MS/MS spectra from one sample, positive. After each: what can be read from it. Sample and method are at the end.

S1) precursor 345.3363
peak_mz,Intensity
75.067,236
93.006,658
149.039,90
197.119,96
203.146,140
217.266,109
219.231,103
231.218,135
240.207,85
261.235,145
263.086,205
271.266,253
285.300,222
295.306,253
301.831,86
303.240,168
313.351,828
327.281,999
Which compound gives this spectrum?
Tentative composition C21H45O3+. This scan alone may not settle the call. Much of the strong signal is not assigned to this ion. Observed at 2157 s.

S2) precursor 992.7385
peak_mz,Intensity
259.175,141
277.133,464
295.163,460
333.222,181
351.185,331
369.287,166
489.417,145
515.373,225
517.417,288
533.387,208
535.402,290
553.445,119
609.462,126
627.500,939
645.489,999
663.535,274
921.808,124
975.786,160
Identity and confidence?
Tentative composition C57H102NO12+. This scan alone may not settle the call. Observed at 2169 s.

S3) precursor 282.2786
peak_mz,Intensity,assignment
95.085,33,C7H11+
97.101,58,C7H13+
109.101,39,C8H13+
111.117,38,C8H15+
114.091,45,C6H12NO+
121.101,32,C9H13+
123.117,27,C9H15+
125.096,25,C8H13O+
128.107,44,C7H14NO+
135.117,43,C10H15+
149.133,56,C11H17+
156.139,28,C9H18NO+
163.148,36,
177.164,29,
198.186,28,C12H24NO+
247.243,202,C18H31+
265.253,227,C18H33O+
282.279,999,precursor
Best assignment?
A weak lead: FA 18:1 amide, C18H35NO, [M+H]+. Confidence 0.55. Observed at 2170 s.

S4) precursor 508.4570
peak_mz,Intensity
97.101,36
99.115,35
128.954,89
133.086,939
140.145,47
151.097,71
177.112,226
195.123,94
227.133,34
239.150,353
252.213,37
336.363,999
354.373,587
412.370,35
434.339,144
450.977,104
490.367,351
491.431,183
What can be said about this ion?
The ion is C28H62NO6+. Observed at 2174 s.

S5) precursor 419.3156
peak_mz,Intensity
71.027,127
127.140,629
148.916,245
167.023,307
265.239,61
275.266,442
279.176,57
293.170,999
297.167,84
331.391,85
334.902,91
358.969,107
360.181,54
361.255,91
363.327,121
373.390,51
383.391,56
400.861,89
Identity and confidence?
Tentative composition C26H43O4+. This scan alone may not settle the call. Much of the strong signal is not assigned to this ion. Observed at 2182 s.

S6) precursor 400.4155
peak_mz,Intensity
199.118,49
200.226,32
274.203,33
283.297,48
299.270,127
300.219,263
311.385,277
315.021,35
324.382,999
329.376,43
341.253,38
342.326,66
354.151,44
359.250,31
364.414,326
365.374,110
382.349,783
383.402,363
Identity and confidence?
Tentative composition C25H54NO2+. This scan alone may not settle the call. Observed at 2183 s.

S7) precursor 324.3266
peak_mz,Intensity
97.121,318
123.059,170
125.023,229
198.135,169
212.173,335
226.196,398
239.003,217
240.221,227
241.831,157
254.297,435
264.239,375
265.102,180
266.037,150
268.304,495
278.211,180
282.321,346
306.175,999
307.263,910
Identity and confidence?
Tentative composition C21H42NO+. This scan alone may not settle the call. Much of the strong signal is not assigned to this ion. Observed at 2184 s.

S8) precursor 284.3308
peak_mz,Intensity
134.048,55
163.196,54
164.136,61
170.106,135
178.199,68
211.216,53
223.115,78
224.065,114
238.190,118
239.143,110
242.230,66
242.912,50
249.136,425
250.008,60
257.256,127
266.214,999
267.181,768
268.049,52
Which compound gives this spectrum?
Tentative composition C19H42N+. Much of the strong signal is not assigned to this ion. Observed at 2187 s.

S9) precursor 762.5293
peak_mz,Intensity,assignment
183.987,999,
185.082,38,
480.385,30,
563.718,36,
577.668,325,
621.545,148,C39H73O5+
677.929,36,
702.616,27,
704.943,40,
744.754,110,
745.480,24,
Which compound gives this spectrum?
A weak lead: PS 34:1, C40H76NO10P, [M+H]+. This scan alone may not settle the call. Confidence 0.65. Observed at 2189 s.

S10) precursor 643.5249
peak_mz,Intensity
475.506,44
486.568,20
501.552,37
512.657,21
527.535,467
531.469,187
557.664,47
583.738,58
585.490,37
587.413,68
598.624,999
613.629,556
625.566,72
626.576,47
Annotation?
Likely inorganic or metal-containing ion. Confidence 0.65. Observed at 2190 s.

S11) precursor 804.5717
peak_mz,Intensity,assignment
96.049,26,
98.101,23,
102.055,80,C4H8NO2+
128.953,39,
164.865,28,
184.073,714,C5H15NO4P+
273.928,27,
378.348,26,
465.355,25,
570.076,29,
605.550,999,C39H73O4+
684.315,26,
804.562,52,
What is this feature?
Likely formula C43H82NO10P ([M+H]+, ion C43H83NO10P+). Class: Glycerophospholipids. Confidence 0.97. Observed at 2192 s.
Possible structures for C43H82NO10P [M+H]+ (probability): CCCCCCCCC=CCCCCCCCC(=O)OC(COC(=O)CCCCCCCCCCCCCCCCC)COP(=O)(O)OCCNCC(=O)O: 0.30; PT(18:0/18:1(9Z)), CCCCCCCCC=CCCCCCCCC(=O)OC(COC(=O)CCCCCCCCCCCCCCCCC)COP(=O)(O)OC(C)C(N)C(=O)O: 0.11; CCCCCCCCC=CCCCCCCCC(=O)OC(COC(=O)CCCCCCCCCCCCCCCCC)COP(=O)(O)OCC(NC)C(=O)O: 0.06; none of these: 0.53

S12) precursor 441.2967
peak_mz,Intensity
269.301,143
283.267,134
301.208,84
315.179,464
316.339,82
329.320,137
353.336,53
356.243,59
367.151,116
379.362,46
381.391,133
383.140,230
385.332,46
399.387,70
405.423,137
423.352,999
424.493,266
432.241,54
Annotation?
Tentative composition C26H42NaO4+. This scan alone may not settle the call. Much of the strong signal is not assigned to this ion. Observed at 2197 s.

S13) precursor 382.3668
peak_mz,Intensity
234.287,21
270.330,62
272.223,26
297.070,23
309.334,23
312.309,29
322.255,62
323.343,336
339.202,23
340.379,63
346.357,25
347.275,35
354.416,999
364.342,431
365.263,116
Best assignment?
The ion is C24H48NO2+. This scan alone may not settle the call. Much of the strong signal is not assigned to this ion. Observed at 2199 s.

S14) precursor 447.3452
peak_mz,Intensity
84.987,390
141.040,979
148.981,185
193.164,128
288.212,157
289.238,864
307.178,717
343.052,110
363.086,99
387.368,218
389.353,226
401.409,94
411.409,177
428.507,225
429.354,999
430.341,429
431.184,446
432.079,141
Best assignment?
The ion is C28H47O4+. This scan alone may not settle the call. Much of the strong signal is not assigned to this ion. Observed at 2202 s.

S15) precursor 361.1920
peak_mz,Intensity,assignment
249.068,223,C13H14O3P+
305.130,831,C17H22O3P+
361.193,999,precursor
Which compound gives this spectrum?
Tentative composition C21H30O3P+. Class: Benzene and substituted derivatives. Confidence 0.63. Observed at 2203 s.
Possible structures for C21H29O3P [M+H]+ (probability): CC(C)(C)c1ccc(OP(C)(=O)Oc2ccc(C(C)(C)C)cc2)cc1: 0.19; CC(C)(C)c1ccccc1OP(C)(=O)Oc1ccccc1C(C)(C)C (in silico): 0.03; none of these: 0.78

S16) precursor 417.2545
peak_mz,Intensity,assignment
249.068,152,C13H14O3P+
305.130,689,C17H22O3P+
361.193,999,C21H30O3P+
What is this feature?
Likely formula C25H37O3P ([M+H]+, ion C25H38O3P+). Class: Benzene and substituted derivatives. Confidence 0.90. Observed at 2209 s.
Possible structures for C25H37O3P [M+H]+ (probability): CC(C)(C)c1ccc(OP(C)(=O)Oc2ccc(C(C)(C)C)cc2C(C)(C)C)cc1 (in silico): 0.08; Cc1ccc(OP(O)Oc2ccc(C(C)(C)C)cc2C(C)(C)C)c(C(C)(C)C)c1: 0.05; Cc1cc(C(C)(C)C)ccc1OP(O)Oc1ccc(C(C)(C)C)cc1C(C)(C)C: 0.04; none of these: 0.83

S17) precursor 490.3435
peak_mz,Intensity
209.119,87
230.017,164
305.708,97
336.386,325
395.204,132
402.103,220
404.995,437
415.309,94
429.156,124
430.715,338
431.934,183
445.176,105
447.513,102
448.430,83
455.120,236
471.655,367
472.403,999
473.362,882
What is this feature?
Tentative composition C29H49NO3P+. This ion alone may not settle the call. Much of the strong signal is not assigned to this ion. Observed at 2213 s.

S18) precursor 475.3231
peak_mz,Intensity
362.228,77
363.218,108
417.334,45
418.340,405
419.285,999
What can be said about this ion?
Tentative composition C29H46O3P+. The selected precursor is its M+2 isotope peak. Confidence 0.51. Observed at 2215 s.

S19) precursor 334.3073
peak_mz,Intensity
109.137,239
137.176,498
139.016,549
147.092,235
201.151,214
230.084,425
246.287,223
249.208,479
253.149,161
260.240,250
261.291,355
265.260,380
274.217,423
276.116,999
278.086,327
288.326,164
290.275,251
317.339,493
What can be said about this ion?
Not annotated. Observed at 2220 s.

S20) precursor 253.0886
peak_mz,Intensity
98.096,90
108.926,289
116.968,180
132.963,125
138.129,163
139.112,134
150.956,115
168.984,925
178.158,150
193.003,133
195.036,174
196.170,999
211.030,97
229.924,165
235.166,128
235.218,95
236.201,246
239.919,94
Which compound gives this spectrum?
By mass alone: 139.112 C9H15O+. Observed at 2225 s.

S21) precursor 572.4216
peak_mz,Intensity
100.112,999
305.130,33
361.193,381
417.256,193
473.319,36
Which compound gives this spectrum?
By mass alone: 100.112 C6H14N+. Formula candidates: C35H59NO3P+, score 0.16. Observed at 2226 s.

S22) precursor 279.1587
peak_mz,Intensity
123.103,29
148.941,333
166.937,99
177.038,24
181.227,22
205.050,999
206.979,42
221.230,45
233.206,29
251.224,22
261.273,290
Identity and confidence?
The ion is C16H23O4+. This scan alone may not settle the call. Much of the strong signal is not assigned to this ion. Observed at 2235 s.

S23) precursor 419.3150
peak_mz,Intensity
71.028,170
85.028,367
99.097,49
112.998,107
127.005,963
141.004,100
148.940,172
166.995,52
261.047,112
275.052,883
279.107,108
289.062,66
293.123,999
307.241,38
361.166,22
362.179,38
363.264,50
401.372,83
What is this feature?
The ion is C26H43O4+. This scan alone may not settle the call. Much of the strong signal is not assigned to this ion. Observed at 2240 s.

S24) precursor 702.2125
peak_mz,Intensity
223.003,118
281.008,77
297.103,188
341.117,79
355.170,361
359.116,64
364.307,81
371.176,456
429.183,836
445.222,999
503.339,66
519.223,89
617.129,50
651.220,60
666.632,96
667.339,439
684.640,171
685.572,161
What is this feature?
Likely siloxane background ion. This scan alone may not settle the call. Confidence 0.93. Observed at 2241 s.

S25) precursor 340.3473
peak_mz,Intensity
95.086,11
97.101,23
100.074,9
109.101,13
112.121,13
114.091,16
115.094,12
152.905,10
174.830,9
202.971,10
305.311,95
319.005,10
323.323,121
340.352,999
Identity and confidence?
Losses from the precursor: NH3 to 323.323, H2O + NH3 to 305.311. By mass alone: 114.091 C6H12NO+, 109.101 C8H13+, 97.101 C7H13+, 95.086 C7H11+. Observed at 2249 s.

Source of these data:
Organism or sample type: Homo sapiens
MS platform: LTQ Orbitrap Velos
This injection: method: lipidomics, positive mode; treatment: mock infection; material: Calu-3 2B4 cells; time: 0 hours
Study: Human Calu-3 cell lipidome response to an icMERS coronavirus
